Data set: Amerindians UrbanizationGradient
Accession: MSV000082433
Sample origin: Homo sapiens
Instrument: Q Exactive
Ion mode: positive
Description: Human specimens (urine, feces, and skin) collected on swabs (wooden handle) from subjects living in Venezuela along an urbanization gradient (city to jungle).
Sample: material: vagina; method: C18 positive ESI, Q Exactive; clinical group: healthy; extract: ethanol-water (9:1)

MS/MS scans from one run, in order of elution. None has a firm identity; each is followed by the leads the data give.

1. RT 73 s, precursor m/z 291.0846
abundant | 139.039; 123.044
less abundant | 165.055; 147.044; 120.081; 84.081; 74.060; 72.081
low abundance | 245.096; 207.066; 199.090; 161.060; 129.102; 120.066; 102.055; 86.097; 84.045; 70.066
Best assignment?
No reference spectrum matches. Formula: undetermined. Fragments with one fitting formula: 120.081 C8H10N+, 120.066 C4H10NO3+, 102.055 C4H8NO2+, 86.097 C5H12N+, 84.081 C5H10N+, 84.045 C4H6NO+, 74.060 C3H8NO+, 72.081 C4H10N+, 70.066 C4H8N+. Commonly read as 120.081 (phenylalanine immonium), 84.081 (lysine or pipecolate immonium), though other structures fit.

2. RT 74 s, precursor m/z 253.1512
abundant | 253.152 [C11H22N2NaO3+ precursor]; 208.097; 136.076 [C8H10NO+]; 120.081 [C8H10N+]
less abundant | 166.087 [C9H12NO2+ (loss of C2H10NNaO)]; 165.055; 154.084 [C6H13NNaO2+ (loss of C5H9NO)]; 140.068 [C5H11NNaO2+]; 129.102 [C6H13N2O+]; 86.097 [C5H12N+]; 84.081 [C5H10N+]; 72.081 [C4H10N+]; 70.066 [C4H8N+]; 60.045 [C2H6NO+]
low abundance | 229.039; 109.065 [C7H9O+]; 84.045 [C4H6NO+]; 69.070 [C5H9+]
What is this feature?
Ion formula probably C11H22N2NaO3+. Likely class: Carboxylic acids and derivatives.

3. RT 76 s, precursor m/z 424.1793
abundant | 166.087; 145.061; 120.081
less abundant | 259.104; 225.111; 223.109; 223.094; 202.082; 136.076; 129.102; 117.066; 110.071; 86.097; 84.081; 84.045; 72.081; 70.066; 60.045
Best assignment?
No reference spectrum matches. Formula: undetermined. Fragments with one fitting formula: 145.061 C5H9N2O3+, 120.081 C8H10N+, 117.066 C4H9N2O2+, 86.097 C5H12N+, 84.081 C5H10N+, 84.045 C4H6NO+, 72.081 C4H10N+, 70.066 C4H8N+, 60.045 C2H6NO+. Commonly read as 120.081 (phenylalanine immonium), 84.081 (lysine or pipecolate immonium), 84.045 (glutamate or glutamine fragment), though other structures fit.

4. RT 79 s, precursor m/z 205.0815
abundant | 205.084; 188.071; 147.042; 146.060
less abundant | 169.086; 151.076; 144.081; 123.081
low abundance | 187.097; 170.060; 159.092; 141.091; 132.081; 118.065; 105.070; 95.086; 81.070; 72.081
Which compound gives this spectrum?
Ion formula probably C6H10N6NaO+. Another ion of the same compound would help confirm this. Some main peaks are unassigned, so the spectrum may be mixed.

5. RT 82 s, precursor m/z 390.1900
abundant | 241.082 [C10H13N2O5+]; 132.102 [C6H14NO2+]; 102.055 [C4H8NO2+]; 86.097 [C5H12N+]; 84.045 [C4H6NO+]; 72.081 [C4H10N+]
less abundant | 243.134 [C11H19N2O4+]; 231.098 [C9H15N2O5+]; 213.087 [C9H13N2O4+]; 201.124 [C9H17N2O3+]; 195.077 [C9H11N2O3+]; 167.082 [C8H11N2O2+]; 162.076 [C6H12NO4+]; 149.024 [C8H5O3+]; 129.102 [C6H13N2O+]; 129.066 [C5H9N2O2+]; 84.081 [C5H10N+]; 70.065 [C4H8N+]
Best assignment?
Tentatively Glu-Glu-Leu, CC(C)CC(NC(=O)C(CCC(=O)O)NC(=O)C(N)CCC(=O)O)C(=O)O or a related isomer (C16H27N3O8, [M+H]+).
Ranked candidates for C16H27N3O8 [M+H]+: 30% Glu-Glu-Leu, CC(C)CC(NC(=O)C(CCC(=O)O)NC(=O)C(N)CCC(=O)O)C(=O)O | 5% Glu-Glu-Ile, CCC(C)C(NC(=O)C(CCC(=O)O)NC(=O)C(N)CCC(=O)O)C(=O)O | 65% not listed

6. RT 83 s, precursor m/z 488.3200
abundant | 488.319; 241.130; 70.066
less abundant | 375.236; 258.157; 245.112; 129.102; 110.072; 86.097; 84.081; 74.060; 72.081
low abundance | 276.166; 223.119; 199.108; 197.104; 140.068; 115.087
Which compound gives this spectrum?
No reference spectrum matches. Formula: undetermined. Fragments with one fitting formula: 129.102 C6H13N2O+, 115.087 C5H11N2O+, 86.097 C5H12N+, 84.081 C5H10N+, 74.060 C3H8NO+, 72.081 C4H10N+, 70.066 C4H8N+. Commonly read as 86.097 (leucine or isoleucine immonium), 84.081 (lysine or pipecolate immonium), 70.066 (proline immonium), though other structures fit.

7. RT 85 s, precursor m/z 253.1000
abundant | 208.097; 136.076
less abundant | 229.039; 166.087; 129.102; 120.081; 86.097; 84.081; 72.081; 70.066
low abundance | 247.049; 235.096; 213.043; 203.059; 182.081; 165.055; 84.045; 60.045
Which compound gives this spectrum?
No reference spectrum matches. Formula: undetermined. Fragments with one fitting formula: 136.076 C8H10NO+, 120.081 C8H10N+, 86.097 C5H12N+, 84.081 C5H10N+, 84.045 C4H6NO+, 72.081 C4H10N+, 70.066 C4H8N+, 60.045 C2H6NO+. Commonly read as 136.076 (tyrosine immonium), 120.081 (phenylalanine immonium), 84.081 (lysine or pipecolate immonium), though other structures fit.

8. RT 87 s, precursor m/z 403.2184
abundant | 175.108 [C7H15N2O3+]; 158.081 [C7H12NO3+]; 129.102 [C6H13N2O+]; 86.097 [C5H12N+]; 84.081 [C5H10N+]; 84.045 [C4H6NO+]; 72.081 [C4H10N+]; 70.066 [C4H8N+]
less abundant | 201.123 [C9H17N2O3+]; 183.113 [C9H15N2O2+]; 110.071 [C5H8N3+]; 102.055 [C4H8NO2+]; 101.071 [C4H9N2O+]
low abundance | 229.155 [C11H21N2O3+]; 211.108 [C10H15N2O3+]; 173.129 [C8H17N2O2+]; 116.071 [C5H10NO2+]; 60.045 [C2H6NO+]
Which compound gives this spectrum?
C17H31N4O7+; most likely C17H30N4O7 as [M+H]+. No structure assigned.
